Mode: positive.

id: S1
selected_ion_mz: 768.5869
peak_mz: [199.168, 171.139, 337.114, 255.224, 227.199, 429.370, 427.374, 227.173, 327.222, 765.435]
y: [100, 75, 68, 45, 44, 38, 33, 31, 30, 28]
annotation: ["C12H23O2+", "C10H19O2+", null, null, "C14H27O2+", "C29H49O2+", "C26H51O4+", null, null, null]
Assignment: Ion formula probably C44H82NO9+. This scan alone may not settle the call. (p = 0.68). RT 8.6 min.

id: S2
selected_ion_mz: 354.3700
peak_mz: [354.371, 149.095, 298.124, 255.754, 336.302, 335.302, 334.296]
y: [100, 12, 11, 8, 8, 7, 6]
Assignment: Ion formula probably C23H48NO+. This scan alone may not settle the call. RT 9.2 min.

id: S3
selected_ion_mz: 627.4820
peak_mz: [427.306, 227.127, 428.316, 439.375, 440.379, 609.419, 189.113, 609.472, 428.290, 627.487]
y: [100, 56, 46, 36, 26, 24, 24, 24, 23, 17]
annotation: ["C24H43O6+", "C12H19O4+", null, "C27H51O4+", null, null, "C9H17O4+", "C36H65O7+", null, "C36H67O8+ precursor"]
Assignment: Ion formula probably C36H67O8+. RT 9.2 min.

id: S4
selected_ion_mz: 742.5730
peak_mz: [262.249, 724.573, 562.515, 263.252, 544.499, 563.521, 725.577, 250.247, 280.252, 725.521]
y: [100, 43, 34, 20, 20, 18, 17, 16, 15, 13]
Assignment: Composition C42H80NO9+; not identified further. RT 9.0 min.

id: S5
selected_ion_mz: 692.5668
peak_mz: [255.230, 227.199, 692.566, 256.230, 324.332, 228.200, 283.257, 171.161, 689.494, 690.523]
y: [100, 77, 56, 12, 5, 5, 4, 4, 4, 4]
annotation: ["C16H31O2+", "C14H27O2+", "C38H78NO9+ precursor", "C15H30NO2+", null, null, null, null, null, null]
Assignment: C38H78NO9+; most likely C38H74O9 as [M+NH4]+. No structure assigned. (p = 0.88). RT 9.5 min.
Structure candidates for C38H74O9 [M+NH4]+, most likely first: CCCCCCCCCCCCCC(=O)OCCOCCOCCOCCOCCOCCOC(=O)CCCCCCCCCCC (in silico): 22% | none of these: 78%

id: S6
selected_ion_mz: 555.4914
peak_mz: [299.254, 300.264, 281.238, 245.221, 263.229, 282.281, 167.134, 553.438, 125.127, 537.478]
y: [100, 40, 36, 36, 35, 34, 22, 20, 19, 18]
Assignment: Ion formula probably C34H67O5+. This scan alone may not settle the call. Some main peaks are unassigned, so the spectrum may be mixed. RT 9.5 min.

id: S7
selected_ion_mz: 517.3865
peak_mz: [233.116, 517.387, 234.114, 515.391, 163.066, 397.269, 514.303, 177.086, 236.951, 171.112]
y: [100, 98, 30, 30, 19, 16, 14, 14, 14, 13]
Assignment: Composition C30H54NaO5+; not identified further. This scan alone may not settle the call. RT 8.8 min.

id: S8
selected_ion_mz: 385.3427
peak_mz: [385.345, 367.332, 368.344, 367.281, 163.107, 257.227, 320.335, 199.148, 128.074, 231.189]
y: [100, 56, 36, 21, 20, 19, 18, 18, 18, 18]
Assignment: Composition C27H45O+; not identified further. This scan alone may not settle the call. RT 8.6 min.

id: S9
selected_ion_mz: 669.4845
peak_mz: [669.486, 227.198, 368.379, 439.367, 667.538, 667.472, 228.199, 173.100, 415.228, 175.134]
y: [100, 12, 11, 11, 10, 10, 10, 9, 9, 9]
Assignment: Ion formula probably C36H70NaO9+. This ion alone may not settle the call. RT 9.1 min.

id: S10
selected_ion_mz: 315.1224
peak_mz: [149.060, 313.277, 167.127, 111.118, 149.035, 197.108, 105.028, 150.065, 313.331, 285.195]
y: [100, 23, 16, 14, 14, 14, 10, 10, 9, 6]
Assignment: Composition C18H19O5+; not identified further. This scan alone may not settle the call. RT 8.7 min.

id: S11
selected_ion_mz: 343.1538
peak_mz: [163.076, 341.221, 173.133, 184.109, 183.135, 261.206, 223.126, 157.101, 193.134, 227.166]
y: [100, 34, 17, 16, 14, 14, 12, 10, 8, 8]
annotation: ["C10H11O2+", null, "C13H17+", null, null, null, null, "C12H13+", null, null]
Assignment: [M+H]+ of C20H22O5; best candidate, uncertain: Di(propylene glycol) dibenzoate, CC(COCC(C)OC(=O)c1ccccc1)OC(=O)c1ccccc1. Class: Benzene and substituted derivatives. This scan alone may not settle the call. (p = 0.57). RT 8.7 min.
Structure candidates for C20H22O5 [M+H]+, most likely first: Di(propylene glycol) dibenzoate, CC(COCC(C)OC(=O)c1ccccc1)OC(=O)c1ccccc1: 57% | 2-(2-benzoyloxypropoxy)propyl benzoate, CC(COC(=O)c1ccccc1)OCC(C)OC(=O)c1ccccc1: 10% | 3-(3-benzoyloxypropoxy)propyl benzoate, O=C(OCCCOCCCOC(=O)c1ccccc1)c1ccccc1: 9% | 2-(1-benzoyloxypropan-2-yloxy)propyl benzoate, CC(COC(=O)c1ccccc1)OC(C)COC(=O)c1ccccc1: 8% | none of these: 16%

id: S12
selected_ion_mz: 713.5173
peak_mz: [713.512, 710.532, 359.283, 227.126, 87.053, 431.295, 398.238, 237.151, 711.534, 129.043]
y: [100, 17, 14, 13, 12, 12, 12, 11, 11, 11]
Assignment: Ion formula probably C38H74NaO10+. This ion alone may not settle the call. RT 9.1 min.

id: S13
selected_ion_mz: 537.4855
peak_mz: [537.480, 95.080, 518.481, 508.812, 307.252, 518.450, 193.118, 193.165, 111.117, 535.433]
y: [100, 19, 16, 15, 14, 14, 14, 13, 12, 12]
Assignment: Fragments with one fitting formula: 111.117 C8H15+. RT 9.5 min.

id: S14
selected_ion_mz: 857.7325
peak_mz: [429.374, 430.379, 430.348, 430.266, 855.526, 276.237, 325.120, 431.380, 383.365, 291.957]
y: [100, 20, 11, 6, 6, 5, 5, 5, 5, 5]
annotation: ["C29H49O2+", null, null, null, null, null, null, null, "C28H47+", null]
Assignment: Ion formula probably C58H97O4+. This ion alone may not settle the call. (p = 0.85). RT 8.6 min.

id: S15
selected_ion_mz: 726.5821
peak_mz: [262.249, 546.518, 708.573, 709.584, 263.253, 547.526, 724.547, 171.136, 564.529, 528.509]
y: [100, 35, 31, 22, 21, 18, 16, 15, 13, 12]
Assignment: Ion formula probably C42H80NO8+. RT 9.2 min.

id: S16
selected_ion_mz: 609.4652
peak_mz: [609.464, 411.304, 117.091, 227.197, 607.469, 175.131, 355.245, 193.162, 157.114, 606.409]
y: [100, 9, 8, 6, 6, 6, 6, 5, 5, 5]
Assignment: Ion formula probably C34H66NaO7+. This ion alone may not settle the call. RT 9.6 min.

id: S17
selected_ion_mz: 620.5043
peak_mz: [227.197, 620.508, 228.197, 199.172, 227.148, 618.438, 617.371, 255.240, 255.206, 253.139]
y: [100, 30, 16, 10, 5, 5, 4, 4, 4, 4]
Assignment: Composition C34H70NO8+; not identified further. This scan alone may not settle the call. Some main peaks are unassigned, so the spectrum may be mixed. RT 9.1 min.

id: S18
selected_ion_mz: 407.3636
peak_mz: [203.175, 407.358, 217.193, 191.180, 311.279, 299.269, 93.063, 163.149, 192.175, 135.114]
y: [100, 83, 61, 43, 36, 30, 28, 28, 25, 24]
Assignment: Fragments with one fitting formula: 163.149 C12H19+. Tentative formulas, best first: C25H47N2O2+ 0.29. RT 8.9 min.

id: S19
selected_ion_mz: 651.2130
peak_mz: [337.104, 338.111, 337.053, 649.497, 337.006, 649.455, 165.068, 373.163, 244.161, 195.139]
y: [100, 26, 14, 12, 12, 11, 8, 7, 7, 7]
annotation: [null, null, null, null, null, null, null, null, null, "C12H19O2+"]
Assignment: Ion formula probably C36H36NaO10+. This scan alone may not settle the call. (p = 0.86). RT 9.3 min.

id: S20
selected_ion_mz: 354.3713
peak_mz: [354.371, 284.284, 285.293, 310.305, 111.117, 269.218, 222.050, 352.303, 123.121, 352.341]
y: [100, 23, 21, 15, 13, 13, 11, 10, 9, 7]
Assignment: Composition C23H48NO+; not identified further. This scan alone may not settle the call. RT 8.7 min.

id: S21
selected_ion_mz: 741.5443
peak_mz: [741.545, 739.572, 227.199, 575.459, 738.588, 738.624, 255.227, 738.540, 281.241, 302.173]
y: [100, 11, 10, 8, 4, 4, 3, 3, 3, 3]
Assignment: Ion formula probably C40H78NaO10+. This ion alone may not settle the call. RT 9.5 min.

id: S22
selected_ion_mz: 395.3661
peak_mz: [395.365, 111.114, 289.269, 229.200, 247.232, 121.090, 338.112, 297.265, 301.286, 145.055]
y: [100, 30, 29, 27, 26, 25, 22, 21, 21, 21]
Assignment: Ion formula probably C29H47+. This scan alone may not settle the call. Some main peaks are unassigned, so the spectrum may be mixed. RT 9.1 min.

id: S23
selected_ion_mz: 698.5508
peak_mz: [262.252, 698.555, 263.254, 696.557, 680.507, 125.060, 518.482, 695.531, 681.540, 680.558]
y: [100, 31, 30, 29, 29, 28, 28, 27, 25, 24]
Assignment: Ion formula probably C40H76NO8+. This scan alone may not settle the call. Some main peaks are unassigned, so the spectrum may be mixed. RT 8.7 min.

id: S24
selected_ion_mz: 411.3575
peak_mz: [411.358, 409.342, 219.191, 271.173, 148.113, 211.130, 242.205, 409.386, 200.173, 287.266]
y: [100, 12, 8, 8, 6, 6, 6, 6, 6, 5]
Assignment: Ion formula probably C29H47O+. This scan alone may not settle the call. RT 9.2 min.

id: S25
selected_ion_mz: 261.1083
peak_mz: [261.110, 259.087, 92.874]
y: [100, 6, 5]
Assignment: Composition C13H18NaO4+; not identified further. This ion alone may not settle the call. RT 9.2 min.

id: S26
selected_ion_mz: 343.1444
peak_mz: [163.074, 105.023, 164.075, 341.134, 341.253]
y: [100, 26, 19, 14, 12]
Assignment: Tentative formulas, best first: C19H23N2O2S+ 0.15. RT 9.6 min.

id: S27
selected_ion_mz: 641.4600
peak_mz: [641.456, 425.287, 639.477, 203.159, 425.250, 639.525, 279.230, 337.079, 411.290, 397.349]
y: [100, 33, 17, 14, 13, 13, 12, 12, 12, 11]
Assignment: Composition C34H66NaO9+; not identified further. This ion alone may not settle the call. RT 8.7 min.

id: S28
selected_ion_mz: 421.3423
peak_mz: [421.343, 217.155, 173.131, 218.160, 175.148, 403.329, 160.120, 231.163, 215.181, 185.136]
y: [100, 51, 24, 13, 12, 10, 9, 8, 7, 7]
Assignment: Ion formula probably C30H45O+. This scan alone may not settle the call. RT 8.7 min.

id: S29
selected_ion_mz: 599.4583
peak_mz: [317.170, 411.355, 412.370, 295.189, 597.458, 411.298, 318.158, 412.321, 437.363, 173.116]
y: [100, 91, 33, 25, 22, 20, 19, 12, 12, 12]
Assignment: Ion formula probably C38H63O5+. This scan alone may not settle the call. Some main peaks are unassigned, so the spectrum may be mixed. RT 9.2 min.

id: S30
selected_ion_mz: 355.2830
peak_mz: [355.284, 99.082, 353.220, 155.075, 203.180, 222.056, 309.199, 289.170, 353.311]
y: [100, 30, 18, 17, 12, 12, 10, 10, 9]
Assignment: Ion formula probably C21H39O4+. This scan alone may not settle the call. RT 9.3 min.

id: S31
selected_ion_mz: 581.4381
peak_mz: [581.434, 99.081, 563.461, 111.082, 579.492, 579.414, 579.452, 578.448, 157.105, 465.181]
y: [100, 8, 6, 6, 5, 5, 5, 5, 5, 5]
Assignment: Ion formula probably C32H62NaO7+. This ion alone may not settle the call. RT 9.2 min.

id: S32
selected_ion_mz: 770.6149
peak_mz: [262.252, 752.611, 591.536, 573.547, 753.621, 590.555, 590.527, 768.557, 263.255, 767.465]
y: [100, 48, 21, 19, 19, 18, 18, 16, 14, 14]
annotation: ["C18H32N+", "C44H82NO8+", "C38H71O4+", "C35H73O5+", null, "C38H72NO3+", "C41H68NO+", null, null, null]
Assignment: Ion formula probably C44H84NO9+. Class: Sphingolipids. (p = 0.74). RT 9.5 min.

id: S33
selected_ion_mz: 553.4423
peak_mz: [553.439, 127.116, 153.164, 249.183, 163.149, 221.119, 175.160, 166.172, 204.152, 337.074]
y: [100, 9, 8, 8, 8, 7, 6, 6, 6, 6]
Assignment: Fragments with one fitting formula: 163.149 C12H19+, 153.164 C11H21+. RT 9.4 min.

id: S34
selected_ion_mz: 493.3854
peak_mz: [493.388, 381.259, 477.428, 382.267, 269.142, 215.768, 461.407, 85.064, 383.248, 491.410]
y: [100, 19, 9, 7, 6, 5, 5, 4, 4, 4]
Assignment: Ion formula probably C28H54NaO5+. This scan alone may not settle the call. RT 9.5 min.

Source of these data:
Sample origin: Homo sapiens
Acquired on: maXis
Method: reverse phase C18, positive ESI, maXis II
Treatment: decomposition of donor body outdoors
Extract: 80% methanol
Clinical group: deceased
Material: skin swab
Title: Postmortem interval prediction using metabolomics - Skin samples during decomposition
